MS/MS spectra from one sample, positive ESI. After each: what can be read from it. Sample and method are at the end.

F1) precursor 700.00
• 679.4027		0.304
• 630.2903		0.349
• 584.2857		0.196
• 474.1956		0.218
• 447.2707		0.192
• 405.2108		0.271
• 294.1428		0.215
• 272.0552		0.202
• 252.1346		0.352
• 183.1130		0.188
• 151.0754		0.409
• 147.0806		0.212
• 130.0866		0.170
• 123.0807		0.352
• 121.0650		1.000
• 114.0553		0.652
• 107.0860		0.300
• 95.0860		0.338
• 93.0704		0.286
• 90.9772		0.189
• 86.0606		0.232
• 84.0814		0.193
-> Small ions: 130.0866 C6H12NO2+, 123.0807 C8H11O+, 121.0650 C8H9O+, 114.0553 C5H8NO2+, 107.0860 C8H11+, 95.0860 C7H11+, 93.0704 C7H9+, 86.0606 C4H8NO+, 84.0814 C5H10N+. Possible markers: 84.0814 (lysine or pipecolate immonium). Elutes at 579 s.

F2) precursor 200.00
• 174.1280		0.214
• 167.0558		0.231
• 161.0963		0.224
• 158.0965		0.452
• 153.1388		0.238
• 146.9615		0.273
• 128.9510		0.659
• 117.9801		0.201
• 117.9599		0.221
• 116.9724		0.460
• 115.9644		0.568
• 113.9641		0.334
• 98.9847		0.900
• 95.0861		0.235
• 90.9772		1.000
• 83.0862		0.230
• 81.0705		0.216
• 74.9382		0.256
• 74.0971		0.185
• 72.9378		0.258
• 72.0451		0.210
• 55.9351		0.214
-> No confident match or formula. Elutes at 592 s.

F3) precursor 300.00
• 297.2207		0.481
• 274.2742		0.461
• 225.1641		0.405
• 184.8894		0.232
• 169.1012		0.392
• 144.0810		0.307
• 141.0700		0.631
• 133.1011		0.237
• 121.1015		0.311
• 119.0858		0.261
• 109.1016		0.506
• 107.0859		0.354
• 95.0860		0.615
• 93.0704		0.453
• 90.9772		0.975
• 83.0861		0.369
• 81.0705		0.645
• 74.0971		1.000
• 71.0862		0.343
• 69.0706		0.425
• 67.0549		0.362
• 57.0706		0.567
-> Small ions: 95.0860 C7H11+, 93.0704 C7H9+, 83.0861 C6H11+, 81.0705 C6H9+, 74.0971 C4H12N+. Elutes at 576 s.

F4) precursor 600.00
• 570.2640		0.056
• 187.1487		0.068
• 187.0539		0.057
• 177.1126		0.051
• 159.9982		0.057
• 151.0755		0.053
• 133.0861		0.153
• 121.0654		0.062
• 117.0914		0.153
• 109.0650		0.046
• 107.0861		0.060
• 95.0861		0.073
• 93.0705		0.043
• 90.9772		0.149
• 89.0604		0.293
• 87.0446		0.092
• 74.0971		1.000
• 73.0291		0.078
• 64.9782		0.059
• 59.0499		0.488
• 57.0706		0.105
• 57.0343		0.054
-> Small ions: 133.0861 C6H13O3+, 121.0654 C8H9O+, 117.0914 C6H13O2+, 107.0861 C8H11+, 95.0861 C7H11+, 89.0604 C4H9O2+, 87.0446 C4H7O2+, 74.0971 C4H12N+. Possible markers: 133.0861 (polyethylene glycol unit), 89.0604 (polyethylene glycol unit). Elutes at 501 s.

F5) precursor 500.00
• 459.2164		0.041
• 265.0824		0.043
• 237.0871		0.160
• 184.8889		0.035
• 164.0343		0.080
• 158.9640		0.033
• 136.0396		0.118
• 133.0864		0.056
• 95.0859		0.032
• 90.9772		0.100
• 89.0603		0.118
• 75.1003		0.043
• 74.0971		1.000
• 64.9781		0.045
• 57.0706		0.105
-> Small ions: 133.0864 C6H13O3+, 89.0603 C4H9O2+, 74.0971 C4H12N+. Elutes at 585 s.

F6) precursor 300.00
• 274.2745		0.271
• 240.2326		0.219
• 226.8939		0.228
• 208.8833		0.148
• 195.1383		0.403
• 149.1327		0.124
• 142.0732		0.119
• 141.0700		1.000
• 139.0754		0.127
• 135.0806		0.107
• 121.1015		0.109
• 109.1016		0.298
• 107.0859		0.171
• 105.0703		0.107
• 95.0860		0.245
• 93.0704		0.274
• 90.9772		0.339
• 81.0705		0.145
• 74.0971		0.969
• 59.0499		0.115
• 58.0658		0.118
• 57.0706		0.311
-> Small ions: 95.0860 C7H11+, 93.0704 C7H9+, 81.0705 C6H9+, 74.0971 C4H12N+, 58.0658 C3H8N+. Elutes at 464 s.

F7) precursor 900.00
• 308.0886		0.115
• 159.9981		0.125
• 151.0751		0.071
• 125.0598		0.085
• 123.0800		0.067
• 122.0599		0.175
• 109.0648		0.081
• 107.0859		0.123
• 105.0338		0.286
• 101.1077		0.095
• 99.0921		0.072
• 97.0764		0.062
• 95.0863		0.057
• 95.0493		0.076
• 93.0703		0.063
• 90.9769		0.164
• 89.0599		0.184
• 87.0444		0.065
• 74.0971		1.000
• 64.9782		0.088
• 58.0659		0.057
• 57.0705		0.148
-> Small ions: 125.0598 C7H9O2+, 122.0599 C7H8NO+, 109.0648 C7H9O+, 107.0859 C8H11+, 101.1077 C5H13N2+, 99.0921 C5H11N2+, 97.0764 C5H9N2+, 95.0493 C6H7O+, 93.0703 C7H9+, 89.0599 C4H9O2+, 87.0444 C4H7O2+, 74.0971 C4H12N+, 57.0705 C4H9+. Possible markers: 89.0599 (polyethylene glycol unit). Elutes at 524 s.

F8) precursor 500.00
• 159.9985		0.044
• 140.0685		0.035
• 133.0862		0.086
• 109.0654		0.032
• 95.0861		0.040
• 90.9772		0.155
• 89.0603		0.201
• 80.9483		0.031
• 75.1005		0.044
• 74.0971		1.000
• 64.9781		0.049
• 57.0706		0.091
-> Small ions: 133.0862 C6H13O3+, 89.0603 C4H9O2+, 74.0971 C4H12N+. Possible markers: 89.0603 (polyethylene glycol unit). Elutes at 520 s.

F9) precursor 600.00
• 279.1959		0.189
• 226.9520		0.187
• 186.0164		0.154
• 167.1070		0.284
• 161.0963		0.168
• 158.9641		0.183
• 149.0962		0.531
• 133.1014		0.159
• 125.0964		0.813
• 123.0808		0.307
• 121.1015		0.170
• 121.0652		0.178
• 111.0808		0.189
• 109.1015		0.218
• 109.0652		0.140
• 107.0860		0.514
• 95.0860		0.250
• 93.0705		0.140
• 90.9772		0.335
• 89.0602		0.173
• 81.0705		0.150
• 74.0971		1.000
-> Small ions: 167.1070 C10H15O2+, 149.0962 C10H13O+, 133.1014 C10H13+, 125.0964 C8H13O+, 123.0808 C8H11O+, 121.1015 C9H13+, 121.0652 C8H9O+, 111.0808 C7H11O+, 109.1015 C8H13+, 109.0652 C7H9O+, 107.0860 C8H11+, 95.0860 C7H11+, 93.0705 C7H9+, 89.0602 C4H9O2+, 81.0705 C6H9+, 74.0971 C4H12N+. Possible markers: 89.0602 (polyethylene glycol unit). Elutes at 601 s.

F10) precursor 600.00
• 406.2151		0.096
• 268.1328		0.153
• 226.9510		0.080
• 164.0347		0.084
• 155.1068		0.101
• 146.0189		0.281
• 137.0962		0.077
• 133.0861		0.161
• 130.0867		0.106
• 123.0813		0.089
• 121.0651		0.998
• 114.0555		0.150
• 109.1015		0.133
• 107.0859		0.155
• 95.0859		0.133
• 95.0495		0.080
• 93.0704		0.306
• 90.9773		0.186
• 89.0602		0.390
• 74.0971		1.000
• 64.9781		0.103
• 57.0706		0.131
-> Small ions: 155.1068 C9H15O2+, 137.0962 C9H13O+, 133.0861 C6H13O3+, 130.0867 C6H12NO2+, 121.0651 C8H9O+, 114.0555 C5H8NO2+, 109.1015 C8H13+, 107.0859 C8H11+, 95.0859 C7H11+, 95.0495 C6H7O+, 93.0704 C7H9+, 89.0602 C4H9O2+, 74.0971 C4H12N+. Possible markers: 133.0861 (polyethylene glycol unit), 89.0602 (polyethylene glycol unit). Elutes at 575 s.

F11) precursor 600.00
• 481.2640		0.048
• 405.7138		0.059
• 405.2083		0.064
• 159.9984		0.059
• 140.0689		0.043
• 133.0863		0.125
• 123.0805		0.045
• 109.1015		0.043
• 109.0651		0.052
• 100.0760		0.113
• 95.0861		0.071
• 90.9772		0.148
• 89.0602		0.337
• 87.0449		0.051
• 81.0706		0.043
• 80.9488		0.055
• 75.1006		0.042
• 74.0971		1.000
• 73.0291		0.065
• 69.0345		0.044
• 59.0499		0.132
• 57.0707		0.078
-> Small ions: 133.0863 C6H13O3+, 109.0651 C7H9O+, 100.0760 C5H10NO+, 95.0861 C7H11+, 89.0602 C4H9O2+, 74.0971 C4H12N+, 73.0291 C3H5O2+. Possible markers: 89.0602 (polyethylene glycol unit). Elutes at 467 s.

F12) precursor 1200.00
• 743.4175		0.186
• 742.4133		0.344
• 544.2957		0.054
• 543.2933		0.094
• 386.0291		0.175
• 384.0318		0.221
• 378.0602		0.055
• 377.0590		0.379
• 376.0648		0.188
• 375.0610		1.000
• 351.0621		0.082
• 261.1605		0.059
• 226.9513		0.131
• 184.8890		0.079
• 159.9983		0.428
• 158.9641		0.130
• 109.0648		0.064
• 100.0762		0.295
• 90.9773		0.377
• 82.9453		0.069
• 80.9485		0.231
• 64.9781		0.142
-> Small ions: 109.0648 C7H9O+, 100.0762 C5H10NO+. Elutes at 459 s.

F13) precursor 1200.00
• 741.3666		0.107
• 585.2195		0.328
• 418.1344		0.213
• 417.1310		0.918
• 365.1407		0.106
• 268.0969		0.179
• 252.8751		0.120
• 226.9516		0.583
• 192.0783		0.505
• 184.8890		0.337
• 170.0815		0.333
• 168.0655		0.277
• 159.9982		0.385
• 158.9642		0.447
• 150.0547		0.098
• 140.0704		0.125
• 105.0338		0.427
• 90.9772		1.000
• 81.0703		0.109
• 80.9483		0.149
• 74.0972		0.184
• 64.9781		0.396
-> Small ions: 170.0815 C8H12NO3+, 168.0655 C8H10NO3+, 140.0704 C7H10NO2+, 81.0703 C6H9+. Elutes at 578 s.

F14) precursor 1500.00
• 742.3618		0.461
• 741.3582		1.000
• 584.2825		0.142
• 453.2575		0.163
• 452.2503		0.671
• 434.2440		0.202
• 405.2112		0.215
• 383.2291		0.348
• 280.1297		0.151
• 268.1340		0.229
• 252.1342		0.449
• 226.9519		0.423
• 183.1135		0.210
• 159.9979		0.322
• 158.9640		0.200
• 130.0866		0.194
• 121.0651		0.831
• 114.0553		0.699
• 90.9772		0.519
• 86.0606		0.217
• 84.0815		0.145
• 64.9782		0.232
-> Small ions: 130.0866 C6H12NO2+, 121.0651 C8H9O+, 114.0553 C5H8NO2+, 86.0606 C4H8NO+. Elutes at 572 s.

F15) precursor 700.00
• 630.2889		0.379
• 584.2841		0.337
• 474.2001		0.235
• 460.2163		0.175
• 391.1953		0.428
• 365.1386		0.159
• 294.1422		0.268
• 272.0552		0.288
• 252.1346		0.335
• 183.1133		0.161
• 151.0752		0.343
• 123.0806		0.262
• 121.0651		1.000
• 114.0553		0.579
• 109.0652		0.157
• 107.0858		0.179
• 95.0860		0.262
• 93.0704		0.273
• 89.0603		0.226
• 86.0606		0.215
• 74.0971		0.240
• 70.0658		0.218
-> Small ions: 123.0806 C8H11O+, 121.0651 C8H9O+, 114.0553 C5H8NO2+, 109.0652 C7H9O+, 107.0858 C8H11+, 95.0860 C7H11+, 93.0704 C7H9+, 89.0603 C4H9O2+, 86.0606 C4H8NO+, 74.0971 C4H12N+, 70.0658 C4H8N+. Possible markers: 89.0603 (polyethylene glycol unit), 70.0658 (proline immonium). Elutes at 548 s.

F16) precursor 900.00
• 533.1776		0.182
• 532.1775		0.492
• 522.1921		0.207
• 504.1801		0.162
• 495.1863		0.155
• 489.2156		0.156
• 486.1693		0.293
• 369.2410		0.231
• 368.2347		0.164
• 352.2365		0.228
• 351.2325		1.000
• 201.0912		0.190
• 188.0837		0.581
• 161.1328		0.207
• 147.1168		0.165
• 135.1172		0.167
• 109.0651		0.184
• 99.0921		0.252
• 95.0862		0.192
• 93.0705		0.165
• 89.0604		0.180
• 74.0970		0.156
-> Small ions: 161.1328 C12H17+, 147.1168 C11H15+, 135.1172 C10H15+, 109.0651 C7H9O+, 99.0921 C5H11N2+, 95.0862 C7H11+, 93.0705 C7H9+, 89.0604 C4H9O2+, 74.0970 C4H12N+. Possible markers: 89.0604 (polyethylene glycol unit). Elutes at 476 s.

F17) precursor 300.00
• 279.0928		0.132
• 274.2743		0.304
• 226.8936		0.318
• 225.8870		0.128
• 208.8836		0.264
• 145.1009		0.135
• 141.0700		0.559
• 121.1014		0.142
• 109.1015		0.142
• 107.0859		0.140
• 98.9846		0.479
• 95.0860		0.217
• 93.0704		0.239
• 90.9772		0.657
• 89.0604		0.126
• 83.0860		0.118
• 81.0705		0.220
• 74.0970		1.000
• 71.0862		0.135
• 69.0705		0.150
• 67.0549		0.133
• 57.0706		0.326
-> Small ions: 95.0860 C7H11+, 93.0704 C7H9+, 89.0604 C4H9O2+, 83.0860 C6H11+, 81.0705 C6H9+, 74.0970 C4H12N+, 71.0862 C5H11+, 69.0705 C5H9+. Elutes at 529 s.

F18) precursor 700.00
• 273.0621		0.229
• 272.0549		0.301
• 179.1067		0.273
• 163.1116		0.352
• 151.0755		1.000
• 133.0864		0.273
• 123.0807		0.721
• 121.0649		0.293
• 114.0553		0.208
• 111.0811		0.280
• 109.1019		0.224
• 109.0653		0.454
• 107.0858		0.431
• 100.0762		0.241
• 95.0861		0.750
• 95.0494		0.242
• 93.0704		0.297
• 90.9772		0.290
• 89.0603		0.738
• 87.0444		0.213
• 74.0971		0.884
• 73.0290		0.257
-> Small ions: 163.1116 C11H15O+, 133.0864 C6H13O3+, 123.0807 C8H11O+, 121.0649 C8H9O+, 114.0553 C5H8NO2+, 111.0811 C7H11O+, 109.1019 C8H13+, 109.0653 C7H9O+, 107.0858 C8H11+, 100.0762 C5H10NO+, 95.0861 C7H11+, 95.0494 C6H7O+, 93.0704 C7H9+, 89.0603 C4H9O2+, 87.0444 C4H7O2+, 74.0971 C4H12N+, 73.0290 C3H5O2+. Possible markers: 133.0864 (polyethylene glycol unit), 89.0603 (polyethylene glycol unit). Elutes at 521 s.

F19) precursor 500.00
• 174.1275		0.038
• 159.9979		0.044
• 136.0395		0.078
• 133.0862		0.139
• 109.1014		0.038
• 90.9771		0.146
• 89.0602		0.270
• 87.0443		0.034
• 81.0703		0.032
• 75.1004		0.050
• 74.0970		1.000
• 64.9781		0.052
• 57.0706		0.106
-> Small ions: 133.0862 C6H13O3+, 89.0602 C4H9O2+, 74.0970 C4H12N+. Possible markers: 89.0602 (polyethylene glycol unit). Elutes at 542 s.

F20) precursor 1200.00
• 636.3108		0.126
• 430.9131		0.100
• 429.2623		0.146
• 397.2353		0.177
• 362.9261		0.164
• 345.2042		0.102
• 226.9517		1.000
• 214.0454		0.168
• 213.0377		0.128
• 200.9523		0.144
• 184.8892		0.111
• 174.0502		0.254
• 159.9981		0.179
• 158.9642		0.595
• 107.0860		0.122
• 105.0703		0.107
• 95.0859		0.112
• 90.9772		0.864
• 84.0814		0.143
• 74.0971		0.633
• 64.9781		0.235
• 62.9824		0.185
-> Small ions: 107.0860 C8H11+, 105.0703 C8H9+, 95.0859 C7H11+, 84.0814 C5H10N+, 74.0971 C4H12N+. Elutes at 611 s.

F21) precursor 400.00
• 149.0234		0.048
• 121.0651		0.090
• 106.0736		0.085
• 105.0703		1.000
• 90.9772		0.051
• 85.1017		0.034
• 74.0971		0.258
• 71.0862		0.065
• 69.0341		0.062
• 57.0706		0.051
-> Small ions: 121.0651 C8H9O+, 105.0703 C8H9+, 74.0971 C4H12N+, 71.0862 C5H11+, 69.0341 C4H5O+. Elutes at 500 s.

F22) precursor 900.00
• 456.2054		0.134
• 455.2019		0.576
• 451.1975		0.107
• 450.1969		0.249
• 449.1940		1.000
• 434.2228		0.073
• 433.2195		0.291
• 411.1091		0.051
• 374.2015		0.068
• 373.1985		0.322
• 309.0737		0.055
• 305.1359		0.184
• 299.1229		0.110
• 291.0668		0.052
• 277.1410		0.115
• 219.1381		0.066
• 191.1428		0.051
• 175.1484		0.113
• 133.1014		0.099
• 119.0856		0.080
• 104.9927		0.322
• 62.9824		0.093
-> Small ions: 133.1014 C10H13+, 119.0856 C9H11+. Elutes at 553 s.

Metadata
Mass spectrometer: Q Exactive HF
Study design: A mixture of natural product standards was analysed with three acquisition modes: data-dependent MS/MS, data-independent (SWATH) and all-ion fragmentation. The design compares acquisition methods with triplicate injections.
Preparation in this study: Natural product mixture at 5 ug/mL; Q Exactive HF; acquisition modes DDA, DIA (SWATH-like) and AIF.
Run details: run type: standard; material: mixture of natural product standards; method: data-independent acquisition (DIA/SWATH), Q Exactive HF; dose: 5 ug/mL
Dataset: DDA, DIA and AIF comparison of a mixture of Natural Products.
